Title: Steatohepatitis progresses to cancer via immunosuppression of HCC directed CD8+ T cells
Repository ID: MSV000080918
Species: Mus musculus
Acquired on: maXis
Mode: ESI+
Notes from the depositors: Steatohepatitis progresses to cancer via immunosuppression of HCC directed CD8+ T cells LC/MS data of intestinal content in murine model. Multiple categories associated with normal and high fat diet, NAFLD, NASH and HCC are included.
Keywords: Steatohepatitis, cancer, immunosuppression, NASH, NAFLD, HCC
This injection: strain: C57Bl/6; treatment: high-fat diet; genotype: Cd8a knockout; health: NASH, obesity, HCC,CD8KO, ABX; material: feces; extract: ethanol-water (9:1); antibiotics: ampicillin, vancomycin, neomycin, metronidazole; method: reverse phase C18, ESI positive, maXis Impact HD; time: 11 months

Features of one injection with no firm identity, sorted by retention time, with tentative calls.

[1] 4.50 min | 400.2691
400.2702, 100 <precursor> / 130.0508, 51 <C5H8NO3+> / 221.1531, 14 <C14H21O2+> / 398.2570, 14 / 120.0820, 13 <C8H10N+> / 203.1449, 10 <C14H19O+> / 239.1677, 10 / 85.0283, 8 <C4H5O2+>
175.1480, 7 <C13H19+> / 160.0435, 6 / 164.0390, 6 / 145.1038, 6 / 162.0216, 6 / 131.0548, 6 / 133.1038, 6 / 159.1225, 5
84.0432, 5 <C4H6NO+> / 364.1547, 4
ID: Best ion formula, uncertain: C21H38NO6+. This scan alone may not settle the call.

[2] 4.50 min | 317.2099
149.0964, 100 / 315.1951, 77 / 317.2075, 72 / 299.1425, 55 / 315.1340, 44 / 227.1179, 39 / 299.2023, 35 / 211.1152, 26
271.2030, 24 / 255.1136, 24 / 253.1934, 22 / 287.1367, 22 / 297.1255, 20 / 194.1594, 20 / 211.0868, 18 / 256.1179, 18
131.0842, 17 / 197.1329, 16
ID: Ion C20H29O3+, likely [M+H]+ of C20H28O3; structure open.

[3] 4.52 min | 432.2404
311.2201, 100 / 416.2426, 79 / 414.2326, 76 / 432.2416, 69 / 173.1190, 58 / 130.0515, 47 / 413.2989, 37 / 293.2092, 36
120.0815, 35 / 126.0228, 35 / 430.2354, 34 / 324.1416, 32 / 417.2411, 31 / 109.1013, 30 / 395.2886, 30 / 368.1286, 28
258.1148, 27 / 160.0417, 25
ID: Formula candidates: C21H38NO6S+ 0.57. Top candidate: [M+H]+ of C21H37NO6S. If C21H38NO6S+: main product ions: 414.2326 C21H36NO5S+, 311.2201 C18H31O4+, 293.2092 C18H29O3+, 258.1148 C12H20NO3S+, 160.0417 C6H10NO2S+, 130.0515 C5H8NO3+, 126.0228 C2H8NO3S+, 120.0815 C8H10N+, 109.1013 C8H13+. Losses from the precursor: H2O to 414.2326.

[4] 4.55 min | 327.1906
116.0704, 100 <C5H10NO2+> / 196.1326, 21 <C11H18NO2+> / 325.1943, 15 / 288.1197, 13 / 130.0504, 11 <C5H8NO3+> / 117.0701, 9 <C9H9+> / 289.1428, 9 / 327.1927, 9 <precursor>
314.1384, 9 / 289.1010, 7 / 86.1002, 7 / 184.1361, 6 / 155.0191, 6 / 168.1382, 6 <C10H18NO+> / 309.2141, 6 / 145.1013, 6 <C11H13+>
290.1820, 6 / 265.0996, 6
ID: Ion C16H27N2O5+, likely [M+H]+ of C16H26N2O5; structure open.

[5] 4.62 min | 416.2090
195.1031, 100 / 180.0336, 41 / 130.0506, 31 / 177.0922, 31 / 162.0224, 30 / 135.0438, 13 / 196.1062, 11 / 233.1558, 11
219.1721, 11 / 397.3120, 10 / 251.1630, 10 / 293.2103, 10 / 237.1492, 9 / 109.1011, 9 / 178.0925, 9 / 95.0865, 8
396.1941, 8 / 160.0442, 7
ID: Formula candidates: C20H34NO6S+ 0.22. Small ions: 95.0865 C7H11+.

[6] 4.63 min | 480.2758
462.2669, 100 <C26H40NO4S+ loss of H2O> / 464.2787, 83 / 480.2759, 82 <precursor> / 126.0212, 66 <C2H8NO3S+> / 337.2531, 62 / 173.1330, 42 <C13H17+> / 345.2169, 38 / 478.2668, 36
213.1268, 29 <C15H17O+> / 478.2271, 28 / 214.1272, 27 <C11H20NOS+> / 477.2681, 27 / 338.2553, 26 / 463.2721, 26 / 199.1493, 26 / 301.2177, 25
160.0416, 25 <C6H10NO2S+> / 208.0653, 24 <C7H14NO4S+>
ID: The ion is C26H42NO5S+. This scan alone may not settle the call.

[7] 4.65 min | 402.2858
402.2860, 100 <precursor> / 400.2703, 46 / 130.0503, 45 <C5H8NO3+> / 227.1081, 15 / 221.1522, 12 <C14H21O2+> / 164.0389, 10 / 155.1441, 9 <C10H19O+> / 85.0286, 8 <C4H5O2+>
137.1310, 8 <C10H17+> / 122.0261, 7 / 237.1454, 7 / 137.0970, 7 <C9H13O+> / 163.1474, 7 <C12H19+> / 239.1615, 7 <C14H23O3+> / 120.0798, 6 <C8H10N+> / 175.1479, 5 <C13H19+>
144.1038, 5 / 135.1155, 5 <C10H15+>
ID: Ion C21H40NO6+, likely [M+H]+ of C21H39NO6; structure open.

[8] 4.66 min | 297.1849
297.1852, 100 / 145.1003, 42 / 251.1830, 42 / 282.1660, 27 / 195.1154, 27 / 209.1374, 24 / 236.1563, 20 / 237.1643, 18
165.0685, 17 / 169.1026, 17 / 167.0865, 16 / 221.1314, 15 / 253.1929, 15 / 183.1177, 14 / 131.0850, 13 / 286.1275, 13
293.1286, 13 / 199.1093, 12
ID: Losses from the precursor: CO2 to 253.1929, C2H4O2 to 237.1643.

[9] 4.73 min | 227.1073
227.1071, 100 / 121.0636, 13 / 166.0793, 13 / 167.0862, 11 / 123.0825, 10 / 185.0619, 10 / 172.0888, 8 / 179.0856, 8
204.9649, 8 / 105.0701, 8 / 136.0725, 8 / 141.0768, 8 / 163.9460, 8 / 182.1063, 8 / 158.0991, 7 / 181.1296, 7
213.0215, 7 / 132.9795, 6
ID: Formula candidates: C15H15O2+ 0.50. If C15H15O2+: assigned ions: 179.0856 C14H11+, 167.0862 C13H11+, 121.0636 C8H9O+, 105.0701 C8H9+. Losses from the precursor: C3H6 to 185.0619, C2H4O2 to 167.0862.

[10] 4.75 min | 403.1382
227.1075, 100 <C15H15O2+> / 130.0506, 15 / 164.0385, 12 / 228.1097, 11 / 162.0230, 8 / 155.1434, 6 / 401.2773, 5 / 137.1347, 5
121.1001, 5 <C9H13+> / 163.1503, 4 / 137.0969, 4 <C9H13O+> / 181.1570, 4 / 221.1591, 4 / 199.1697, 4 / 223.1638, 4 / 85.0291, 3
239.1597, 3 / 121.0652, 3
ID: Ion C21H23O8+, likely [M+H]+ of C21H22O8; structure open.

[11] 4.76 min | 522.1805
522.1786, 100 <precursor> / 304.1079, 80 / 174.0583, 51 <C7H12NO2S+> / 143.0608, 33 <C9H7N2+> / 217.0623, 27 / 305.1089, 26 / 191.0859, 24 / 502.3029, 20
189.0665, 18 <C10H9N2O2+> / 160.0410, 15 / 133.1018, 15 <C10H13+> / 126.0230, 13 <C2H8NO3S+> / 503.2914, 13 / 199.0482, 13 / 137.0947, 12 / 520.3012, 12
501.2961, 11 / 121.1006, 11 <C9H13+>
ID: Ion C26H28N5O5S+, likely [M+H]+ of C26H27N5O5S; structure open. This scan alone may not settle the call.

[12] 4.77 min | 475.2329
299.2007, 100 <C20H27O2+> / 253.1953, 93 <C19H25+> / 171.1178, 90 <C13H15+> / 475.2329, 22 <precursor> / 254.2004, 16 / 172.1201, 16 / 300.2045, 15 / 145.1016, 13 <C11H13+>
183.1172, 11 <C14H15+> / 213.1222, 7 / 131.0842, 6 <C10H11+> / 169.0991, 5 / 269.1919, 5 <C19H25O+> / 159.1148, 5 / 299.1397, 5 / 157.1019, 5 <C12H13+>
86.0962, 4 / 122.0275, 4
ID: Ion C26H35O8+, likely [M+H]+ of C26H34O8; structure open.

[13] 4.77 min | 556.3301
520.3069, 100 <C29H46NO5S+ loss of 2 H2O> / 502.2968, 37 <C29H44NO4S+ loss of 3 H2O> / 440.2785, 32 / 554.2473, 29 / 86.0961, 27 <C5H12N+> / 215.1382, 23 / 521.3156, 20 / 522.3160, 19
126.0213, 19 <C2H8NO3S+> / 554.3123, 15 / 187.1464, 14 <C14H19+> / 228.1236, 14 <C11H18NO4+> / 377.2826, 13 <C27H37O+> / 462.2610, 13 / 395.2879, 12 / 253.1961, 12
523.3285, 11 / 341.2124, 11 <C19H33O3S+>
ID: The ion is C29H50NO7S+. Likely class: Steroids and steroid derivatives. This scan alone may not settle the call.

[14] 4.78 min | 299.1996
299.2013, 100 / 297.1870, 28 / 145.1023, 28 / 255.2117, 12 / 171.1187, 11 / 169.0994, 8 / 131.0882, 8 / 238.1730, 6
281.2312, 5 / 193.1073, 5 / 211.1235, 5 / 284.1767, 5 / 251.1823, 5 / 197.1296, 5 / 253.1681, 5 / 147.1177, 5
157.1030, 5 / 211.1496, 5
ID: Best ion formula, uncertain: C20H27O2+.

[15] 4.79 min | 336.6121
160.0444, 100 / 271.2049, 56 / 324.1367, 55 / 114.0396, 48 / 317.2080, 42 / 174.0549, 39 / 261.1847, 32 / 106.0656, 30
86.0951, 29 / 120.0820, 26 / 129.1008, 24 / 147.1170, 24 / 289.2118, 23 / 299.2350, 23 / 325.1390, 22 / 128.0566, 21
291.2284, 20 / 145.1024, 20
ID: Small ions: 106.0656 C7H8N+, 86.0951 C5H12N+. Possible markers: 86.0951 (leucine or isoleucine immonium).

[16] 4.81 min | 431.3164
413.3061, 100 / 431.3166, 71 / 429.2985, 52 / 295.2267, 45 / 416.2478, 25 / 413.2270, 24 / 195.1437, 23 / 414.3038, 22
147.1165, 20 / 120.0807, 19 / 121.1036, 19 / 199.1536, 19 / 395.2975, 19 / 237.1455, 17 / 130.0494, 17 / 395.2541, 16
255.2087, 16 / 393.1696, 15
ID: Losses from the precursor: H2O to 413.3061, 2 H2O to 395.2975.

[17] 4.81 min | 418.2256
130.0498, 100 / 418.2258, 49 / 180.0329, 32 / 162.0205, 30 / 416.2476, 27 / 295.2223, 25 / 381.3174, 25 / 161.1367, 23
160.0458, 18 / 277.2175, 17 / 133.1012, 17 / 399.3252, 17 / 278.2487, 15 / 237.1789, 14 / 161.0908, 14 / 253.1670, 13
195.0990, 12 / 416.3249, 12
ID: The ion is C23H32NO6+. This scan alone may not settle the call.

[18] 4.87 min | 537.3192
537.3228, 100 <precursor> / 126.0227, 30 <C2H8NO3S+> / 412.3079, 16 <C23H42NO5+> / 287.2205, 14 <C16H31O4+> / 160.0428, 11 <C6H10NO2S+> / 535.2990, 10 / 484.2447, 8 / 535.2540, 8
162.1123, 8 <C7H16NO3+> / 85.0656, 7 <C5H9O+> / 518.2891, 7 / 144.0989, 7 / 413.3024, 7 <C22H41N2O5+> / 520.3061, 6 / 325.2374, 6 <C19H33O4+> / 135.1141, 6 <C5H15N2O2+>
358.2082, 6 / 411.3193, 6 <C23H43N2O4+>
ID: Ion C25H49N2O8S+, likely [M+H]+ of C25H48N2O8S; structure open. Likely class: Fatty Acyls. This scan alone may not settle the call.
Ranked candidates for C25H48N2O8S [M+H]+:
C[N+](C)(C)CC(CC(=O)[O-])OC(=O)CCCCCCCCCCCCCCC(=O)NCCS(=O)(=O)O (in silico): 0.18
none of these: 0.82

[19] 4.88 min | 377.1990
277.2167, 100 <C18H29O2+ loss of C3HClN2> / 359.1869, 98 <C21H28ClN2O+ loss of H2O> / 295.2289, 41 / 360.1890, 35 / 278.2212, 34 / 130.0491, 27 / 81.0689, 24 <C6H9+> / 195.1373, 24 <C12H19O2+>
162.0220, 21 / 161.1335, 18 <C12H17+> / 121.1024, 18 <C9H13+> / 135.1180, 18 <C10H15+> / 99.0804, 17 <C6H11O+> / 362.1414, 17 / 83.0860, 16 <C6H11+> / 119.0859, 16 <C9H11+>
199.1125, 15 <C14H15O+> / 149.1339, 15 <C11H17+>
ID: Ion C21H30ClN2O2+, likely [M+H]+ of C21H29ClN2O2; structure open. This scan alone may not settle the call.
Ranked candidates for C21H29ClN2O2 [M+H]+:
CNCC(O)c1ccc(Cl)c(C(=O)NCC23CC4CC(CC(C4)C2)C3)c1: 0.24
CC1(C)C2CCC1(C(O)CN1CCN(c3ccc(Cl)cc3)CC1)C(=O)C2: 0.03
none of these: 0.73

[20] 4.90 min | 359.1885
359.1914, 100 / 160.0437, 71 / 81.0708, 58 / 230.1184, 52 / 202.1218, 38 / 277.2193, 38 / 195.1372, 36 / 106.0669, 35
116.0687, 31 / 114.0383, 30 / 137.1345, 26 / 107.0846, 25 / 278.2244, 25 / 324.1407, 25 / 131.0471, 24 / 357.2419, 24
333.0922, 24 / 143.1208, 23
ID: Best ion formula, uncertain: C21H28ClN2O+. Another ion of the same compound would help confirm this.

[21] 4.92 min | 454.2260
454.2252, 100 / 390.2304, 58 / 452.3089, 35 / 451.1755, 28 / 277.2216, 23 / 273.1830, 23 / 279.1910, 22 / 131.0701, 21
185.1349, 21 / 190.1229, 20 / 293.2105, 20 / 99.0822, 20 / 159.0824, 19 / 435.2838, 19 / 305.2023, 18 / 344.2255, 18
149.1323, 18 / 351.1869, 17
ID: No annotation.

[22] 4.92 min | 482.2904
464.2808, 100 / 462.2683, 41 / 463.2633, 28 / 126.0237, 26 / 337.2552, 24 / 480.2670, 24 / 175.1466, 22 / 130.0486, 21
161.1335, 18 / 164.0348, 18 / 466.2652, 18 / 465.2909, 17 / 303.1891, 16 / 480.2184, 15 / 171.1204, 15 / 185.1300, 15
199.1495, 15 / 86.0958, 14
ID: Losses from the precursor: H2O to 464.2808. Small ions: 86.0958 C5H12N+.

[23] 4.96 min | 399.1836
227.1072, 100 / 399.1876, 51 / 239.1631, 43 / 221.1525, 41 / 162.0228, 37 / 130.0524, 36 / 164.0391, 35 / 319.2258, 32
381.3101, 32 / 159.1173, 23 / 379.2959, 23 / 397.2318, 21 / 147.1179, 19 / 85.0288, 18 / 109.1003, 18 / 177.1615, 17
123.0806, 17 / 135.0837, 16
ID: Losses from the precursor: SO3 to 319.2258. Small ions: 159.1173 C12H15+, 85.0288 C4H5O2+.

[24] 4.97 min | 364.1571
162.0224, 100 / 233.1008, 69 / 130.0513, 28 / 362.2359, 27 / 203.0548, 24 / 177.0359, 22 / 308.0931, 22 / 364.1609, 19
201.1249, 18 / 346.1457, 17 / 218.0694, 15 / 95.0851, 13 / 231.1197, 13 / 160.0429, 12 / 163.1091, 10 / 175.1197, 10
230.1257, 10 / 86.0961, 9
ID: Losses from the precursor: H2O to 346.1457, C4H8 to 308.0931. Small ions: 86.0961 C5H12N+.

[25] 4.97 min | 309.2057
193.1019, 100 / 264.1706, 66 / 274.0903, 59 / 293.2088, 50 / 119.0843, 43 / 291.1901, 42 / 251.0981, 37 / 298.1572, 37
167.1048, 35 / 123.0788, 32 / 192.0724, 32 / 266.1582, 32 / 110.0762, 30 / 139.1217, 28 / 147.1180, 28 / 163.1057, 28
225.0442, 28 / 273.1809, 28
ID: Best ion formula, uncertain: C18H29O4+. This scan alone may not settle the call. Much of the strong signal is not assigned to this ion.
